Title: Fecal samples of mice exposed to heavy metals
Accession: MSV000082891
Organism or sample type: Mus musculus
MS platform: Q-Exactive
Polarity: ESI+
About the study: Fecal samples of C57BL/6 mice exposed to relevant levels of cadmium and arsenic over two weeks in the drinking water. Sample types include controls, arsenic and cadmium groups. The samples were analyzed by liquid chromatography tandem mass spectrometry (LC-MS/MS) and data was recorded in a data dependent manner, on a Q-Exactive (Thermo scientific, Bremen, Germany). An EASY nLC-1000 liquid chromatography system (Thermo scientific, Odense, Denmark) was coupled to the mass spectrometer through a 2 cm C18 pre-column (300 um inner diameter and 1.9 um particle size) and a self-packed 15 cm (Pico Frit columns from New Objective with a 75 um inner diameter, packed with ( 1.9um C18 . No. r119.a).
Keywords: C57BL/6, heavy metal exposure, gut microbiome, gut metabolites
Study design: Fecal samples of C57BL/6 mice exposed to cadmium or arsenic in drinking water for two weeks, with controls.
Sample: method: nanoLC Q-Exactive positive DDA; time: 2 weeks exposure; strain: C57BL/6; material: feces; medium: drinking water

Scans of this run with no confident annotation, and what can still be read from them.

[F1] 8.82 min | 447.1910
70.0659;657(C4H8N+) 72.0816;74(C4H10N+) 73.0475;35 84.0450;27 84.0815;112(C5H10N+)
86.0971;213(C5H12N+) 91.0582;46(C4H11S+) 110.0718;60(C5H8N3+) 116.0710;77(C5H10NO2+) 120.0812;32
129.1024;22 130.0866;35 141.1026;24 156.0770;29 162.0222;87(C5H8NO3S+)
173.0924;999(C7H13N2O3+) 173.1275;67 183.1132;22 187.1084;54(C8H15N2O3+) 187.1444;64(C9H19N2O2+)
201.1239;30 215.1394;33 229.1197;27 247.1113;211(C10H19N2O3S+) 251.1395;67(C13H19N2O3+ loss of C5H12N2O4S)
361.0263;47 393.2759;25 411.2852;25
Annotation?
Ion formula probably C18H31N4O7S+.

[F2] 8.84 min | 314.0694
70.0660;69(C4H8N+) 72.0817;26 84.0815;145(C5H10N+) 86.0972;36 88.0400;142(C3H6NO2+)
110.0718;29 116.0711;37 117.9962;66(C3H4NO2S+ loss of C10H12O4) 130.0867;26 134.0968;96(C9H12N+ loss of C4H4O6S)
135.1001;33 149.0059;194(C8H5OS+ loss of C5H11NO5) 179.0706;40(C10H11O3+ loss of C3H5NO3S) 192.0483;36 192.9960;69(C9H5O3S+ loss of C4H11NO3)
197.0808;20 197.1290;49 209.0271;999(C10H9O3S+ loss of C3H7NO3) 210.0305;26 224.0741;25
249.1239;30 250.0538;25 254.0488;55(C11H12NO4S+ loss of C2H4O2) 267.1346;66 268.1381;55
Best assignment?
C13H16NO6S+; most likely C13H15NO6S as [M+H]+. No structure assigned.

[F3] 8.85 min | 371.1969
60.0816;87(C3H10N+) 70.0659;19(C4H8N+) 73.0475;57 84.0814;18(C5H10N+) 85.0290;40(C4H5O2+)
91.0581;60 103.0547;27(C8H7+) 105.0703;59(C8H9+) 116.0710;17(C5H10NO2+) 131.0494;26(C9H7O+)
134.0603;17(C8H8NO+) 136.0759;73(C8H10NO+) 162.0551;289(C9H8NO2+) 163.0585;159 165.0548;27(C9H9O3+)
180.0658;18(C9H10NO3+ loss of C12H17NO) 182.0815;50(C9H12NO3+ loss of C12H15NO) 190.0502;73(C10H8NO3+ loss of C11H19NO) 191.0536;94 208.0607;155(C10H10NO4+ loss of C11H17N)
209.0641;85 238.1229;22(C16H16NO+ loss of C5H11NO3) 266.1180;64(C17H16NO2+ loss of C4H11NO2) 270.1130;25(C16H16NO3+ loss of C5H11NO) 284.1285;52(C17H18NO3+ loss of C4H9NO)
285.0102;60 312.1236;47(C18H18NO4+ loss of C3H9N) 371.1963;999(precursor)
Identity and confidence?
C21H27N2O4+; most likely C21H27N2O4 as [M]+. No structure assigned.
Structure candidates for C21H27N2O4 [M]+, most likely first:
- C[N+](C)(C)C(Cc1ccccc1)C(=O)NC(Cc1ccc(O)cc1)C(=O)O (in silico) 21%
- none of these 79%

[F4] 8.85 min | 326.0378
70.0659;448(C4H8N+) 84.0815;77 85.0291;34 86.0971;37 114.0554;34
116.0710;61 120.0812;33 179.0707;153 183.1134;56 209.0812;106(C9H11N3O3+•)
211.1081;35 213.1240;61 232.0291;142(C9H6N5OS+ loss of C2H6O2S) 233.0369;474(C9H7N5OS+•) 234.0445;70(C9H8N5OS+ loss of C2H4O2S)
235.1443;32 246.0448;146(C10H8N5OS+ loss of CH4O2S) 260.0242;271(C10H6N5O2S+ loss of CH6OS) 261.0319;574(C10H7N5O2S+•) 262.0384;38
265.0089;39 279.0250;137(C10H9N5OS2+•) 279.9967;57(C9H6N5O2S2+ loss of C2H6O) 280.0328;100(C10H10N5OS2+ loss of CH2O2) 295.0198;162(C10H9N5O2S2+•)
308.0275;999(C11H10N5O2S2+ loss of H2O) 309.1454;83 326.0382;625(precursor)
Which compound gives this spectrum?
[M+H]+ of C11H11N5O3S2, probably Urothion, CSc1c(C(O)CO)sc2nc3nc(N)[nH]c(=O)c3nc12. Class: Pteridines and derivatives.
Structure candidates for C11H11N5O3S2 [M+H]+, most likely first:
- Urothion, CSc1c(C(O)CO)sc2nc3nc(N)[nH]c(=O)c3nc12 76%
- none of these 24%

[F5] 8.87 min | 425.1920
70.0659;298(C4H8N+) 72.0816;23(C4H10N+) 84.0815;34(C5H10N+) 86.0971;70(C5H12N+) 98.0607;18(C5H8NO+)
110.0718;25 116.0711;49(C5H10NO2+) 120.0811;19(C8H10N+) 123.0557;104(C6H7N2O+) 126.0554;27(C6H8NO2+)
147.0920;109(C9H11N2+) 150.0552;17(C8H8NO2+) 164.0709;18(C9H10NO2+) 183.1497;115(C10H19N2O+) 211.1447;54(C11H19N2O2+)
213.1239;79(C10H17N2O3+) 215.1395;83(C10H19N2O3+) 263.1395;19(C14H19N2O3+ loss of C6H10O5) 281.1503;39(C14H21N2O4+ loss of C6H8O4) 287.1399;18(C16H19N2O3+ loss of C4H10O5)
312.1926;88 323.1609;62(C16H23N2O5+ loss of C4H6O3) 341.1503;31(C19H21N2O4+ loss of CH8O4) 363.1921;108(C19H27N2O5+ loss of CH2O3) 365.1714;142(C18H25N2O6+ loss of C2H4O2)
389.1714;27(C20H25N2O6+ loss of 2 H2O) 407.1819;25(C20H27N2O7+ loss of H2O) 425.1926;999(precursor)
Which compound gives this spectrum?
Ion formula probably C20H29N2O8+. A better scan would help confirm this.
Structure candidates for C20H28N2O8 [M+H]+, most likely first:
- O=C(CNC(Cc1ccccc1)C(=O)N1CCCC1C(=O)O)C(O)C(O)C(O)CO (in silico) 7%
- O=C(O)C1CCCN1C(=O)C(Cc1ccccc1)NCC1(O)OC(CO)C(O)C1O (in silico) 3%
- none of these 90%

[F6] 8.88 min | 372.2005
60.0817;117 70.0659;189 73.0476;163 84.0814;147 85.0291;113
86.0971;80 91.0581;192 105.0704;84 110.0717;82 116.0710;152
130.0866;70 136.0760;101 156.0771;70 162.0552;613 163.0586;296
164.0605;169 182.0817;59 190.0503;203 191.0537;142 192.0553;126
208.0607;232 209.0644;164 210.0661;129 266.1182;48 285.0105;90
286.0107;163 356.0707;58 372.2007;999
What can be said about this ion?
C21H27N2O4+; most likely C21H27N2O4 as [M]+. No structure assigned. The selected precursor is its M+1 isotope peak.

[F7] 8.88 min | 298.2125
56.0505;206(C3H6N+) 57.0538;46 61.0116;56 70.0660;92(C4H8N+) 72.0816;40(C4H10N+)
84.0815;209(C5H10N+) 86.0971;56(C5H12N+) 95.0611;39(C5H7N2+) 102.0555;27(C4H8NO2+ loss of C11H20N2O) 104.0534;575
105.0572;189 106.0492;105 110.0718;220(C5H8N3+ loss of C10H20O3) 112.0874;48(C5H10N3+ loss of C10H18O3) 116.0710;64(C5H10NO2+ loss of C10H18N2O)
120.0812;55(C8H10N+ loss of C7H18N2O3) 121.0847;30 130.0867;35(C6H12NO2+ loss of C9H16N2O) 156.0771;217(C6H10N3O2+ loss of C9H18O) 166.0867;72(C9H12NO2+ loss of C6H16N2O)
167.0904;73 209.1655;29(C12H21N2O+ loss of C3H7NO2) 223.0972;26 250.1273;40 252.2076;263(C14H26N3O+ loss of CH2O2)
254.2231;32(C14H28N3O+ loss of CO2) 281.1513;26 298.2132;999(precursor)
Best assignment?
Composition C15H28N3O3+; not identified further. Class: Carboxylic acids and derivatives.

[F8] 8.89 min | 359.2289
69.0707;22 70.0659;222(C4H8N+) 72.0816;22 84.0451;24 84.0815;56(C5H10N+)
86.0971;689(C5H12N+) 87.0559;31 88.0399;26 102.0555;59(C4H8NO2+) 110.0717;25
116.0710;171(C5H10NO2+) 120.0812;40 130.0865;29 132.1022;69(C6H14NO2+) 141.1025;99(C7H13N2O+)
155.1181;204(C8H15N2O+) 166.0865;32 183.1133;234(C9H15N2O2+ loss of C7H16N2O3) 200.1397;999(C9H18N3O2+ loss of C7H13NO3) 213.1237;54(C10H17N2O3+ loss of C6H14N2O2)
217.1341;52(C13H17N2O+ loss of C3H14N2O4) 228.1346;42(C10H18N3O3+ loss of C6H13NO2) 255.1709;30 279.1717;21 325.1765;40
Identity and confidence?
[M+H]+ of C16H30N4O5; a weak lead is Asn-Leu-Ile, CCC(C)C(NC(=O)C(CC(C)C)NC(=O)C(N)CC(N)=O)C(=O)O or something close to it.

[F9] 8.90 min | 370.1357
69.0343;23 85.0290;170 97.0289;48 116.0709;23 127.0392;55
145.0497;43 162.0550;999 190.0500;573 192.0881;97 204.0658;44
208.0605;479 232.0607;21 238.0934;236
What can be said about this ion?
Mass differences fit C5H8O4 to 238.0934. Small ions: 85.0290 C4H5O2+. No confident formula. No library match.

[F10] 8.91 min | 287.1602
69.0707;186(C5H9+) 70.0660;155(C4H8N+) 72.0816;76(C4H10N+) 84.0452;51(C4H6NO+) 84.0815;359(C5H10N+)
85.0403;999(C3H5N2O+) 86.0971;128(C5H12N+) 95.0497;39 110.0718;78 111.1173;281(C8H15+ loss of C5H8N2O5)
114.0667;194 116.0711;132(C5H10NO2+ loss of C8H13NO3) 120.0811;52(C8H10N+ loss of C5H13NO5) 121.1012;41(C9H13+ loss of C4H10N2O5) 130.0865;116(C6H12NO2+ loss of C7H11NO3)
139.1119;52(C9H15O+ loss of C4H8N2O4) 144.1021;46(C7H14NO2+ loss of C6H9NO3) 156.0767;58 163.1115;54(C11H15O+ loss of C2H8N2O4) 174.0880;68
185.1178;87(C10H17O3+ loss of C3H6N2O2) 205.1214;40 208.1337;61(C12H18NO2+ loss of CH5NO3) 209.1173;100(C12H17O3+ loss of CH6N2O2) 227.1410;39
251.1398;209(C13H19N2O3+ loss of 2 H2O) 269.1501;214(C13H21N2O4+ loss of H2O) 287.1618;629(precursor)
Best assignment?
Ion formula probably C13H23N2O5+. A better scan would help confirm this.

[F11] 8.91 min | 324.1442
60.0566;33 70.0659;167(C4H8N+) 72.0816;29 84.0815;90(C5H10N+) 85.0291;28
86.0971;31 100.0762;49(C5H10NO+) 110.0718;40 116.0710;999(C5H10NO2+) 128.0709;423(C6H10NO2+ loss of C10H12O4)
130.0867;55(C6H12NO2+ loss of C10H10O4) 156.0770;51 179.0706;247(C10H11O3+ loss of C6H11NO3) 181.0978;21 191.0703;30
209.0812;465(C11H13O4+ loss of C5H9NO2) 219.1132;79 282.1454;69
Identity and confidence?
C16H22NO6+; most likely C16H21NO6 as [M+H]+. No structure assigned. Class: Carboxylic acids and derivatives.

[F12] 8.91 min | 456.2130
70.0659;29 86.0970;120(C5H12N+) 119.0733;132(C8H9N+•) 176.0709;26 252.1020;62(C16H14NO2+)
254.1179;160(C16H16NO2+) 269.1287;407(C16H17N2O2+ loss of C8H13NO4) 280.0972;23 298.1078;185(C17H16NO4+ loss of C7H14N2O2) 315.1340;999(C17H19N2O4+ loss of C7H11NO2)
382.2131;74(C22H28N3O3+ loss of C2H2O3) 383.1971;121(C22H27N2O4+ loss of C2H3NO2) 393.1815;63(C23H25N2O4+ loss of CH5NO2) 411.1924;28 428.2188;163(C23H30N3O5+ loss of CO)
Annotation?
[M+H]+ of C24H29N3O6; a weak lead is Renieramide, CC(C)CC1NC(=O)C(N)Cc2ccc(O)c(c2)Oc2ccc(cc2)CC(C(=O)O)NC1=O or something close to it. Class: Carboxylic acids and derivatives.
Structure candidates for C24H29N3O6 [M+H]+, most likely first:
- Renieramide, CC(C)CC1NC(=O)C(N)Cc2ccc(O)c(c2)Oc2ccc(cc2)CC(C(=O)O)NC1=O 33%
- CCC(C)C1NC(=O)C(N)Cc2ccc(O)c(c2)Oc2ccc(cc2)CC(C(=O)O)NC1=O (in silico) 7%
- none of these 60%

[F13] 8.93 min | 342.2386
70.0660;144(C4H8N+) 72.0816;30 84.0451;67(C4H6NO+) 84.0815;98(C5H10N+) 85.0291;46(C4H5O2+)
86.0971;352(C5H12N+) 110.0718;39 114.0918;131(C6H12NO+) 116.0710;612(C5H10NO2+) 129.1027;46(C6H13N2O+)
130.0867;34 148.0971;44(C6H14NO3+ loss of C11H18N2O) 149.0600;32 156.0770;31 191.0708;106
195.0406;137 199.1810;183(C11H23N2O+ loss of C6H9NO3) 209.0812;999 210.0845;71 210.1493;481(C12H20NO2+ loss of C5H12N2O2)
227.1758;251(C12H23N2O2+ loss of C5H9NO2) 229.1551;37 260.0669;47 278.0779;87 297.1112;33
306.0727;141 307.1659;35 342.2385;53(precursor)
What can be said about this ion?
Ion formula probably C17H32N3O4+.
Structure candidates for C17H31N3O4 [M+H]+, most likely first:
- Leu-Leu-Pro, CC(C)CC(N)C(=O)NC(CC(C)C)C(=O)N1CCCC1C(=O)O 19%
- Leu-Ile-Pro, CCC(C)C(NC(=O)C(N)CC(C)C)C(=O)N1CCCC1C(=O)O 14%
- Ile-Leu-Pro, CCC(C)C(N)C(=O)NC(CC(C)C)C(=O)N1CCCC1C(=O)O 14%
- Ile-Ile-Pro, CCC(C)C(N)C(=O)NC(C(=O)N1CCCC1C(=O)O)C(C)CC 8%
- none of these 45%

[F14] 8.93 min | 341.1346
70.0660;151(C4H8N+) 72.0816;46(C4H10N+) 84.0451;46(C4H6NO+) 84.0815;135(C5H10N+) 85.0291;268(C4H5O2+)
86.0324;38 86.0971;108(C5H12N+) 110.0718;118 116.0710;112(C5H10NO2+) 133.0652;66(C9H9O+)
136.0620;105(C4H10NO4+) 151.0757;38 156.0771;84 163.0756;71(C10H11O2+ loss of C5H10N2O5) 165.0550;104(C9H9O3+ loss of C6H12N2O4)
166.0602;37 191.0707;306(C11H11O3+ loss of C4H10N2O4) 192.0743;136 195.0408;37 209.0811;999(C11H13O4+ loss of C4H8N2O3)
210.0850;316 228.0621;58 235.0962;41 236.0381;59 295.1395;95
306.0731;56 323.1253;107(C15H19N2O6+ loss of H2O) 341.1355;839(precursor)
Best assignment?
Ion formula probably C15H21N2O7+.

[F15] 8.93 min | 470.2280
120.0446;27 176.0568;88(C6H10NO5+) 295.0937;999(C13H15N2O6+ loss of C12H17N) 296.0969;51 308.1969;30
313.1044;166 323.0890;43 341.0994;119
What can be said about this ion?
C25H32N3O6+; most likely C25H31N3O6 as [M+H]+. No structure assigned. A better scan would help confirm this.
Structure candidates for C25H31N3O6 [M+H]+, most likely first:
- NCCCCN(CCCNC(=O)C=Cc1ccc(O)c(O)c1)C(=O)C=Cc1ccc(O)c(O)c1 8%
- NCCCCNCCCN(C(=O)C=Cc1ccc(O)c(O)c1)C(=O)C=Cc1ccc(O)c(O)c1 3%
- none of these 89%

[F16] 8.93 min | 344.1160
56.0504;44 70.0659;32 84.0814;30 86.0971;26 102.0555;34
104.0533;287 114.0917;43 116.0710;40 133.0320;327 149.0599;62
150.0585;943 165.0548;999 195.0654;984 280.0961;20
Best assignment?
Tentative formulas, best first: C15H22NO6S+ (score 0.78, explains 92%). If right, neutral C15H21NO6S, [M+H]+. Under C15H22NO6S+: fragment formulas: 195.0654 C10H11O4+, 165.0548 C9H9O3+, 150.0585 C5H12NO2S+, 149.0599 C9H9O2+, 133.0320 C5H9O2S+, 114.0917 C6H12NO+, 104.0533 C4H10NS+, 56.0504 C3H6N+. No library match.

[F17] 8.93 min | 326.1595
70.0659;312(C4H8N+) 84.0815;28 86.0971;30 114.0554;24 132.1022;38
149.0600;27 163.0756;81(C10H11O2+ loss of C6H13NO4) 165.0549;211(C9H9O3+ loss of C7H15NO3) 167.0705;31 183.1133;62
191.0706;403(C11H11O3+ loss of C5H13NO3) 195.0656;125(C10H11O4+ loss of C6H13NO2) 209.0811;999(C11H13O4+ loss of C5H11NO2) 211.1081;55 212.0922;25
213.1237;42 308.0278;45 309.1451;107
What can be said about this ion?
C16H24NO6+; most likely C16H23NO6 as [M+H]+. No structure assigned.

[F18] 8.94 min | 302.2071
70.0659;239(C4H8N+) 75.0560;69(C2H7N2O+) 84.0814;169(C5H10N+) 86.0971;777(C5H12N+) 91.0549;64(C7H7+)
110.0718;68(C5H8N3+ loss of C9H20O4) 113.0964;61(C7H13O+ loss of C7H15N3O3) 114.0554;201(C5H8NO2+ loss of C9H20N2O2) 116.0710;263(C5H10NO2+ loss of C9H18N2O2) 117.0701;85(C9H9+ loss of C5H19N3O4)
130.0655;116(C9H8N+ loss of C5H20N2O4) 130.0866;63(C6H12NO2+ loss of C8H16N2O2) 132.0811;155(C9H10N+ loss of C5H18N2O4) 132.1022;157(C6H14NO2+ loss of C8H14N2O2) 143.1181;999(C7H15N2O+ loss of C7H13NO3)
144.0810;182(C10H10N+ loss of C4H18N2O4) 159.0918;969(C10H11N2+ loss of C4H17NO4) 170.0603;261 171.0767;74(C7H11N2O3+ loss of C7H17NO) 171.1131;183(C8H15N2O2+ loss of C6H13NO2)
172.0759;63 189.1239;72(C8H17N2O3+ loss of C6H11NO) 256.1740;54 257.1286;64 257.1812;89
284.2231;56 285.1239;528 302.2054;57(precursor)
Best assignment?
C14H28N3O4+; most likely C14H27N3O4 as [M+H]+. No structure assigned.

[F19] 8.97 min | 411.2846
70.0660;735(C4H8N+) 72.0816;670(C4H10N+) 84.0815;483(C5H10N+) 86.0971;227(C5H12N+) 89.0604;381
110.0718;240 114.0666;131 115.0872;131(C5H11N2O+) 116.0710;296(C5H10NO2+) 120.0812;219(C8H10N+)
130.0656;150(C9H8N+) 130.0866;248(C6H12NO2+) 133.0863;211 156.0771;200 224.1400;135
229.1227;271 234.1246;137 260.0920;164 269.1541;294 273.1238;381
300.1967;247(C19H26NO2+ loss of C3H13NO3) 317.2230;447(C19H29N2O2+ loss of C3H10O3) 335.2336;347(C19H31N2O3+ loss of C3H8O2) 340.2270;202(C22H30NO2+ loss of H9NO3) 357.2547;250(C22H33N2O2+ loss of 3 H2O)
358.2376;287(C22H32NO3+ loss of 2 H2O + NH3) 375.2647;999(C22H35N2O3+ loss of 2 H2O) 393.2762;646(C22H37N2O4+ loss of H2O)
What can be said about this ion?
C22H39N2O5+; most likely C22H38N2O5 as [M+H]+. No structure assigned.
